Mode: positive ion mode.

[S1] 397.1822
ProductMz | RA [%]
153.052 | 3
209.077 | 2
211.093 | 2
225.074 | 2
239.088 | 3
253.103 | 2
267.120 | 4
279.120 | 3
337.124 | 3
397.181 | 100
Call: Ion formula probably C18H30NaO8+. Estimated probability 0.78. Retention 5.9 min.
Fragment ions: 397.181 = C18H30NaO8+ precursor | 337.124 = C15H22NaO7+ (C3H8O lost) | 279.120 = C13H20NaO5+ | 267.120 = C12H20NaO5+ | 253.103 = C11H18NaO5+ | 239.088 = C10H16NaO5+ | 225.074 = C11H13O5+ | 211.093 = C9H16NaO4+ | 209.077 = C9H14NaO4+ | 153.052 = C6H10NaO3+

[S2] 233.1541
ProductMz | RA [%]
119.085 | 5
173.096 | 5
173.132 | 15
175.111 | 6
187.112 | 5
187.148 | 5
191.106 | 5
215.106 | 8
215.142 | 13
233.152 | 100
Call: Neutral losses: H2O to 215.142, C3H6 to 191.106, C2H6O to 187.112, C2H4O2 to 173.132. Fragments with one fitting formula: 173.132 C13H17+, 119.085 C9H11+. No confident formula. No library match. Retention 6.0 min.

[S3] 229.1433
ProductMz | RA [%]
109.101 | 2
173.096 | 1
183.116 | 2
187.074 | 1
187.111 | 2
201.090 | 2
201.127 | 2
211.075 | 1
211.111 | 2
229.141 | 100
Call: Ion formula probably C12H21O4+. A better scan would help confirm this. Retention 6.0 min.

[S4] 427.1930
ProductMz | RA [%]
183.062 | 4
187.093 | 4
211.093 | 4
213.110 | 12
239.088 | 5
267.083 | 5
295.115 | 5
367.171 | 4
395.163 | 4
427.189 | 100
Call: No confident formula. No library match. Retention 6.0 min.

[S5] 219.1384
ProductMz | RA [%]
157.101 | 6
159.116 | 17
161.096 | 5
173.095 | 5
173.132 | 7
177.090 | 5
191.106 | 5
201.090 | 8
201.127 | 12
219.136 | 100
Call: Neutral losses: H2O to 201.127, CH2O2 to 173.132, C2H6O to 173.095, C2H4O2 to 159.116. Fragments with one fitting formula: 173.132 C13H17+, 159.116 C12H15+, 157.101 C12H13+. No confident formula. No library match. Retention 6.1 min.

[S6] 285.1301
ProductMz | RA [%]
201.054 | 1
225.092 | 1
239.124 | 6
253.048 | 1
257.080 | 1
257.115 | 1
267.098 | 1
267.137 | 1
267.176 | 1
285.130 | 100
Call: Ion formula probably C12H22NaO6+. Retention 6.2 min.

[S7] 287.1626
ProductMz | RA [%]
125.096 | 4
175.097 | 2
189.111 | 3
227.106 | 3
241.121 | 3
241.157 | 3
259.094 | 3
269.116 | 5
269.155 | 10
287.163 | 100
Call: Ion formula probably C18H23O3+. May be an in-source fragment. Retention 6.2 min.

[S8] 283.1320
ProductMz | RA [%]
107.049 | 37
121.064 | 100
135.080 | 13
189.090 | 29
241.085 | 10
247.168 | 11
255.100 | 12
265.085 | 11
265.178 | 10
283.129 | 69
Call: Likely formula C18H18O3 ([M+H]+, ion C18H19O3+). Estimated probability 0.77. Retention 6.6 min.
Fragment ions: 283.129 = C18H19O3+ precursor | 255.100 = C16H15O3+ (C2H4 lost) | 241.085 = C15H13O3+ (C3H6 lost) | 189.090 = C12H13O2+ (C6H6O lost) | 135.080 = C9H11O+ | 121.064 = C8H9O+ | 107.049 = C7H7O+

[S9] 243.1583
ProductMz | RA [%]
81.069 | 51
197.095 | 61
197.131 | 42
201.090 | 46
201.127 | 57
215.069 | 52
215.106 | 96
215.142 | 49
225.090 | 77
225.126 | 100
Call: The ion is C13H23O4+. Another ion of the same compound would help confirm this. Retention 6.8 min.

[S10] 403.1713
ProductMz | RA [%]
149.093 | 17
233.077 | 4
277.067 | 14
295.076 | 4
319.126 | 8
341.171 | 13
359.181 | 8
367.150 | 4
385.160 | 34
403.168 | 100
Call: Neutral losses: H2O to 385.160, 2 H2O to 367.150, CO2 to 359.181. Formula candidates: C20H28NaO7+ 0.74. The first would be C20H28O7 as [M+Na]+. Under C20H28NaO7+: peaks explained: 385.160 C20H26NaO6+, 359.181 C19H28NaO5+, 341.171 C19H26NaO4+, 277.067 C12H14NaO6+, 233.077 C11H14NaO4+, 149.093 C8H14NaO+. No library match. Retention 6.8 min.

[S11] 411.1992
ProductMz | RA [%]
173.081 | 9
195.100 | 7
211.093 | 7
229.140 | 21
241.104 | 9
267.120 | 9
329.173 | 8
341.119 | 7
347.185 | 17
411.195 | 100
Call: Fragments with one fitting formula: 173.081 C9H9N4+. No confident formula. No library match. Retention 7.0 min.

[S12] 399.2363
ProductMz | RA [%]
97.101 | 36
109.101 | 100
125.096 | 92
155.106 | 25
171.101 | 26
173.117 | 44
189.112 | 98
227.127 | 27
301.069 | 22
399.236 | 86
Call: Likely formula C21H34O7 ([M+H]+, ion C21H35O7+). Estimated probability 0.71. Retention 7.5 min.
Fragment ions: 399.236 = C21H35O7+ precursor | 227.127 = C12H19O4+ | 189.112 = C9H17O4+ | 173.117 = C9H17O3+ | 171.101 = C9H15O3+ | 155.106 = C9H15O2+ | 125.096 = C8H13O+ | 109.101 = C8H13+ | 97.101 = C7H13+

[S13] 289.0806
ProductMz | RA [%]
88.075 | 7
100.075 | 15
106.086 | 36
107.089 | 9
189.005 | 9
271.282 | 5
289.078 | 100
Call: Fragments with one fitting formula: 106.086 C4H12NO2+, 100.075 C5H10NO+, 88.075 C4H10NO+. Formula candidates: C14H13N2O5+ 0.72. The first would be C14H12N2O5 as [M+H]+. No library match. Retention 7.7 min.

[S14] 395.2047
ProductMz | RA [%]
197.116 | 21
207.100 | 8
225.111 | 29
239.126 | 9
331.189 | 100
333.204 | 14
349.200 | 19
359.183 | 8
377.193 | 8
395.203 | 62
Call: Neutral losses: CH2O2 to 349.200, CH2O2 + H2O to 331.189. Formula candidates: C21H31O7+ 0.90. The first would be C21H30O7 as [M+H]+. Under C21H31O7+: main product ions: 359.183 C21H27O5+, 349.200 C20H29O5+, 333.204 C20H29O4+, 331.189 C20H27O4+, 239.126 C13H19O4+, 225.111 C12H17O4+, 207.100 C12H15O3+, 197.116 C11H17O3+. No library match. Retention 7.9 min.

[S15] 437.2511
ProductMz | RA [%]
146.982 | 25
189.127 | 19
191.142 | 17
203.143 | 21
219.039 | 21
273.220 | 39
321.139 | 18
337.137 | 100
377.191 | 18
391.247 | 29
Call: No confident formula. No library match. Retention 7.9 min.

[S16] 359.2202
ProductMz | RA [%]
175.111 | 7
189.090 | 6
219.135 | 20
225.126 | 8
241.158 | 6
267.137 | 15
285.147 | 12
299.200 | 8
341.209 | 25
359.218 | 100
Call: The ion is C22H31O4+. Estimated probability 1.00. Retention 7.9 min.
Candidates for C22H30O4 [M+H]+, with the chance of each: delta(9)-Tetrahydrocannabinolic acid, CCCCCc1cc2c(c(O)c1C(=O)O)C1C=C(C)CCC1C(C)(C)O2, p=0.17 | Canrenoic acid, CC12CCC(=O)C=C1C=CC1C2CCC2(C)C1CCC2(O)CCC(=O)O, p=0.03 | none of these, p=0.80
Fragment ions: 359.218 = C22H31O4+ precursor | 299.200 = C20H27O2+ (C2H4O2 lost) | 285.147 = C18H21O3+ (C4H10O lost) | 241.158 = C17H21O+ | 225.126 = C16H17O+ | 189.090 = C12H13O2+ | 175.111 = C12H15O+

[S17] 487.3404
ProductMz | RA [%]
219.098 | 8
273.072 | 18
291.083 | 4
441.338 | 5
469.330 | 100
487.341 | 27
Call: Likely formula C30H46O5 ([M+H]+, ion C30H47O5+). Likely class: Prenol lipids. Estimated probability 0.90. Retention 8.1 min.
Candidates for C30H46O5 [M+H]+, with the chance of each: Quillaic acid, CC1(C)CCC2(C(=O)O)C(O)CC3(C)C(=CCC4C5(C)CCC(O)C(C)(C=O)C5CCC43C)C2C1, p=0.26 | CC1(C(=O)O)CCC2(C)CCC3(C)C(=CC(=O)C4C5(C)CC(O)C(O)C(C)(C)C5CCC43C)C2C1, p=0.19 | actinidic acid, C=C1CCC2(C(=O)O)CCC3(C)C(=CCC4C5(C)CC(O)C(O)C(C)(CO)C5CCC43C)C2C1C, p=0.16 | none of these, p=0.39
Fragment ions: 487.341 = C30H47O5+ precursor | 469.330 = C30H45O4+ (H2O lost)

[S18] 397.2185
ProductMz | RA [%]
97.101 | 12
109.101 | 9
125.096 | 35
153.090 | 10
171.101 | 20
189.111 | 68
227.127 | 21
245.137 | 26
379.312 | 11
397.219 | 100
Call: Fragments with one fitting formula: 171.101 C9H15O3+, 153.090 C9H13O2+, 125.096 C8H13O+, 109.101 C8H13+, 97.101 C7H13+. Formula candidates: C19H34NaO7+ 0.14. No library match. Retention 8.5 min.

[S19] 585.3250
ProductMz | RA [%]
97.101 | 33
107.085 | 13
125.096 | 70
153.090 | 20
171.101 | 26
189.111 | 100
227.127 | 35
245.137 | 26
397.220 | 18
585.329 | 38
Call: Ion formula probably C30H49O11+. Retention 8.5 min.
Fragment ions: 585.329 = C30H49O11+ precursor | 397.220 = C21H33O7+ | 245.137 = C12H21O5+ | 227.127 = C12H19O4+ | 189.111 = C9H17O4+ | 171.101 = C9H15O3+ | 153.090 = C9H13O2+ | 125.096 = C8H13O+ | 107.085 = C8H11+ | 97.101 = C7H13+

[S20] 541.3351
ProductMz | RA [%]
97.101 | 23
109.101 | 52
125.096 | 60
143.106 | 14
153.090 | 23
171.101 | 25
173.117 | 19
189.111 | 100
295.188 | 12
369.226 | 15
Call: Formula candidates: C29H49O9+ 0.86. Under C29H49O9+: assigned ions: 369.226 C20H33O6+, 189.111 C9H17O4+, 173.117 C9H17O3+, 171.101 C9H15O3+, 153.090 C9H13O2+, 143.106 C8H15O2+, 125.096 C8H13O+, 109.101 C8H13+, 97.101 C7H13+. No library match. Retention 8.8 min.

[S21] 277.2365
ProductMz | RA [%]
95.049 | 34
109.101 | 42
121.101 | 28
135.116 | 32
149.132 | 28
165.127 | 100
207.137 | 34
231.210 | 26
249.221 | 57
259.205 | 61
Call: Ion formula probably C15H33O4+. This spectrum alone may not be enough to confirm it. Estimated probability 0.80. Retention 9.0 min.
Fragment ions: 149.132 = C11H17+ | 135.116 = C10H15+ | 121.101 = C9H13+ | 109.101 = C8H13+ | 95.049 = C6H7O+

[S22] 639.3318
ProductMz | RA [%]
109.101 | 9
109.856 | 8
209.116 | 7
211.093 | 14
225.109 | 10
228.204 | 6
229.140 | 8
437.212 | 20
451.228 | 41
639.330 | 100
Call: Likely formula C31H52O12 ([M+Na]+, ion C31H52NaO12+). A better scan would help confirm this. Estimated probability 0.92. Retention 9.1 min.
Fragment ions: 639.330 = C31H52NaO12+ precursor | 451.228 = C22H36NaO8+ | 437.212 = C21H34NaO8+ | 229.140 = C10H22NaO4+ | 225.109 = C10H18NaO4+ | 211.093 = C9H16NaO4+ | 209.116 = C12H17O3+ | 109.101 = C8H13+

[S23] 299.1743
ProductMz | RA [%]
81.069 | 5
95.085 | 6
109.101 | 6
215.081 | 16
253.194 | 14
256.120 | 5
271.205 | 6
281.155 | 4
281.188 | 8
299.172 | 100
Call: Fragments with one fitting formula: 109.101 C8H13+, 95.085 C7H11+, 81.069 C6H9+. No confident formula. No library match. Retention 9.3 min.

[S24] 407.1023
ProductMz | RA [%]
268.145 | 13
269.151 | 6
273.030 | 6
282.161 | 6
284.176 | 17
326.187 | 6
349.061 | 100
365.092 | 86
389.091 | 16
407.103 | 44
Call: Neutral losses: H2O to 389.091, C2H2O to 365.092. Formula candidates: C19H21Cl2N4O2+ 0.62. The first would be C19H20Cl2N4O2 as [M+H]+. Under C19H21Cl2N4O2+: fragments: 389.091 C19H19Cl2N4O+, 365.092 C17H19Cl2N4O+, 349.061 C16H15Cl2N4O+, 273.030 C10H11Cl2N4O+. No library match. Retention 10.0 min.

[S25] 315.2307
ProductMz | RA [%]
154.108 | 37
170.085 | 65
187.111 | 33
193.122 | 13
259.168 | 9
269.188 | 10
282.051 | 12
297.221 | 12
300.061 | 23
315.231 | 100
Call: Ion formula probably C21H31O2+. Retention 10.4 min.

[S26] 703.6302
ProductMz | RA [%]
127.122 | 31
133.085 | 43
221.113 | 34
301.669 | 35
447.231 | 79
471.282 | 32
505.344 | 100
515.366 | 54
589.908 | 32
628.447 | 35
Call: The ion is C42H84N2NaO4+. Another ion of the same compound would help confirm this. Retention 11.5 min.

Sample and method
Source given for the study: environmental samples
Instrument: LTQ Orbitrap Elite
This injection: setting: coastal air; material: aerosol; method: LC-MS/MS positive mode, LTQ Orbitrap Elite; latitude and longitude as deposited: 32.58 N, 117.13 W; site: Imperial Beach
Dataset: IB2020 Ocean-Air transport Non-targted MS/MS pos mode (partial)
